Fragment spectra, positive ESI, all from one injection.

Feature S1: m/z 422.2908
strong (>30%): 127.111 [C8H15O+] 149.023 [C8H5O3+] 405.266 422.288 [C24H40NO5+ precursor]
medium (5-30%): 71.086 [C5H11+] 109.103 369.315 387.321
weak (<5%): 59.064 113.132 [C8H17+] 123.114 167.029 259.210 279.159 279.177 351.298 362.073 369.346
Annotation?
Tentative composition C24H40NO5+. Another ion of the same compound would help confirm this. Observed at 104 s.

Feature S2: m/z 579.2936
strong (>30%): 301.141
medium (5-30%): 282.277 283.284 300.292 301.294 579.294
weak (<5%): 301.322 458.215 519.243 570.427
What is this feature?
Ion formula C32H44NaO8+; adduct and structure open. A better scan would help confirm this. Observed at 105 s.

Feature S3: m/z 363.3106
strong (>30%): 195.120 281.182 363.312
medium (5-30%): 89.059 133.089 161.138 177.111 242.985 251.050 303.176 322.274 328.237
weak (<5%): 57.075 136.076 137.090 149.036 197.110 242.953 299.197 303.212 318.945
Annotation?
Ion formula C20H43O5+; adduct and structure open. A better scan would help confirm this. Observed at 107 s.

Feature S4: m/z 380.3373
strong (>30%): 195.122 [C8H19O5+] 363.311 [C20H43O5+ (NH3 lost)] 380.338 [C20H46NO5+ precursor]
medium (5-30%): 89.060 102.126 133.086 177.112
weak (<5%): 151.096 [C6H15O4+]
What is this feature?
[M+NH4]+ of C20H42O5; probably 3,6,9,12-Tetraoxatetracosan-1-ol, CCCCCCCCCCCCOCCOCCOCCOCCO or a near isomer. Class: Organooxygen compounds. Observed at 107 s.
Chance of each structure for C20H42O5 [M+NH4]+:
  3,6,9,12-Tetraoxatetracosan-1-ol, CCCCCCCCCCCCOCCOCCOCCOCCO, p=79%
  2-[2-[2-[2-(3-methylundecoxy)ethoxy]ethoxy]ethoxy]ethanol, CCCCCCCCC(C)CCOCCOCCOCCOCCO, p=4%
  something else, p=17%

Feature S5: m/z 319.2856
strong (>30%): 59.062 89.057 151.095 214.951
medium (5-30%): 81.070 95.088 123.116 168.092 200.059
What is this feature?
By mass alone: 81.070 C6H9+. No formula scored well. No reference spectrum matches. Observed at 109 s.

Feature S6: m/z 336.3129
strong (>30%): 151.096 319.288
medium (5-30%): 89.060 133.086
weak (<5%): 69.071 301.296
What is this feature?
By mass alone: 133.086 C6H13O3+, 89.060 C4H9O2+. Possible markers: 89.060 (polyethylene glycol unit). No formula scored well. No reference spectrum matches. Observed at 110 s.

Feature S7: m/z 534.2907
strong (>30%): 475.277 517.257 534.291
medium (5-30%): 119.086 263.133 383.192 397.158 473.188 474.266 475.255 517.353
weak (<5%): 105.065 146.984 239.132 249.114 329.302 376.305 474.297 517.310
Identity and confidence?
Mass differences fit C2H4O2 to 474.266. By mass alone: 119.086 C9H11+. No formula scored well. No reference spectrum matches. Observed at 113 s.

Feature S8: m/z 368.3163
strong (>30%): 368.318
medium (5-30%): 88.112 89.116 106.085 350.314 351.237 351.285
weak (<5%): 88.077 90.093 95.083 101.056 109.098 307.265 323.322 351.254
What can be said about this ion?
Tentative composition C22H42NO3+. Observed at 115 s.

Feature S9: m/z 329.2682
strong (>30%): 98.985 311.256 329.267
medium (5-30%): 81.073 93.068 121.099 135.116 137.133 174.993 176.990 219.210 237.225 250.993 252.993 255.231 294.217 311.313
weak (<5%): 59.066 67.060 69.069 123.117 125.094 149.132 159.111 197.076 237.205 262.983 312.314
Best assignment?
Tentative composition C19H37O4+. A better scan would help confirm this. Observed at 117 s.

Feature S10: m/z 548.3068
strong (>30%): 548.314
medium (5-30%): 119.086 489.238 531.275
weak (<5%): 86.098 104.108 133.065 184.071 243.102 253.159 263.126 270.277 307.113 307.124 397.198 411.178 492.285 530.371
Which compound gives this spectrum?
By mass alone: 119.086 C9H11+, 104.108 C5H14NO+. Possible markers: 104.108 (choline). No formula scored well. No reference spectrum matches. Observed at 118 s.

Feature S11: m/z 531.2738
strong (>30%): 119.085 [C9H11+] 531.274 [C33H39O6+ precursor]
medium (5-30%): 122.070 133.064 [C9H9O+] 397.201 [C24H29O5+] 410.294 411.180 [C24H27O6+]
weak (<5%): 123.074 235.148 [C18H19+] 237.164 243.101 [C15H15O3+] 261.111 263.127 [C15H19O4+] 279.121 307.118 [C16H19O6+] 409.295
Annotation?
Tentative composition C33H39O6+. Another ion of the same compound would help confirm this. Observed at 124 s.

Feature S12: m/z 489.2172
strong (>30%): 321.031 377.092 [C15H23O7P2+] 433.154 [C19H31O7P2+ (C4H8 lost)] 489.218 [C23H39O7P2+ precursor]
medium (5-30%): 147.021 [C5H8O3P+]
weak (<5%): 175.014
Identity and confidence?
Tentative composition C23H39O7P2+. Another ion of the same compound would help confirm this. Observed at 126 s.

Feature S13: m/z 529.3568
strong (>30%): 122.071 [C6H8N3+] 408.294 [C24H42NO2S+] 529.358 [C30H49N4O2S+ precursor]
weak (<5%): 81.046 126.037 [C6H8NS+]
Which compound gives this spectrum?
Likely formula C30H49N4O2S ([M]+, ion C30H49N4O2S+). Class: Diazines. Observed at 126 s.
Chance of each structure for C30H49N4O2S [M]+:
  CCCCCCCCC=CCCCCCCCC(=O)OCCc1sc[n+](Cc2cnc(C)nc2N)c1C (in silico), p=14%
  something else, p=86%

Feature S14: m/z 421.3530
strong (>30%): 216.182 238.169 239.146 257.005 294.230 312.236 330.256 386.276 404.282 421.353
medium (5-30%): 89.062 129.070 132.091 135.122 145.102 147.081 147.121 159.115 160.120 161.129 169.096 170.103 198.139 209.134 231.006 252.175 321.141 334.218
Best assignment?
Ion formula C23H49O6+; adduct and structure open. Another ion of the same compound would help confirm this. Observed at 127 s.

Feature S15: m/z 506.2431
strong (>30%): 377.093 [C15H23O7P2+] 433.156 [C19H31O7P2+ (C4H11N lost)] 489.216 [C23H39O7P2+ (NH3 lost)] 506.242 [C23H42NO7P2+ precursor]
medium (5-30%): 147.021 [C5H8O3P+] 321.028 [C11H15O7P2+]
weak (<5%): 335.176
What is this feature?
Likely formula C23H38O7P2 ([M+NH4]+, ion C23H42NO7P2+). Observed at 128 s.
Chance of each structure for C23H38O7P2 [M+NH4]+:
  CC(C)(C)c1cc(C(C)(C)C)c(OP2OCC3(CO2)COP(=O)(O)OC3)c(C(C)(C)C)c1 (in silico), p=18%
  something else, p=82%

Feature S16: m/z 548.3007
strong (>30%): 119.086 [C9H11+] 531.273 [C33H39O6+ (NH3 lost)] 548.300 [C33H42NO6+ precursor]
medium (5-30%): 133.064 [C9H9O+] 263.128 [C15H19O4+] 307.118 [C16H19O6+] 397.201 [C24H29O5+] 411.181 [C24H27O6+]
weak (<5%): 235.148 [C18H19+] 243.101
Annotation?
Likely formula C33H38O6 ([M+NH4]+, ion C33H42NO6+). Observed at 128 s.

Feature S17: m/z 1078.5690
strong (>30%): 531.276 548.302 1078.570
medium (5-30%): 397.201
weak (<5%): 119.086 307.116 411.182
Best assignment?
Tentative composition C66H80NO12+. Another ion of the same compound would help confirm this. Some main peaks are unassigned, so the spectrum may be mixed. Observed at 129 s.

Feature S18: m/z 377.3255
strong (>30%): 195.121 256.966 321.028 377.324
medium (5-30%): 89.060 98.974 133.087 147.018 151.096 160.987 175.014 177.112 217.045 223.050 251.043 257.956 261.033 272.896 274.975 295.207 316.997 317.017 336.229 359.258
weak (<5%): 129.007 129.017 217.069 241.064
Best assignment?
Likely formula C21H44O5 ([M+H]+, ion C21H45O5+). Observed at 130 s.

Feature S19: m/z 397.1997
strong (>30%): 119.085 [C9H11+] 397.201 [C22H30NaO5+ precursor]
medium (5-30%): 133.070 171.120 196.125 [C15H16+•] 197.128 263.129 [C15H19O4+] 380.283
weak (<5%): 89.060 91.053 107.079 111.048 133.057 135.076 195.118 198.125 203.169 204.935 207.103 270.229 287.136 287.237 288.228 288.247 352.327 362.287 380.271 380.334
What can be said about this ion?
Tentative composition C22H30NaO5+. Observed at 130 s.

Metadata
Source: Homo sapiens
This injection: dose: 200 uM; genotype: LOC antisense knockdown; strain: HuH-7_Lok; material: cells; time: 24 hours; treatment: BSA-oleic acid; medium: delipidated serum DMEM; method: positive mode QTOF
Title: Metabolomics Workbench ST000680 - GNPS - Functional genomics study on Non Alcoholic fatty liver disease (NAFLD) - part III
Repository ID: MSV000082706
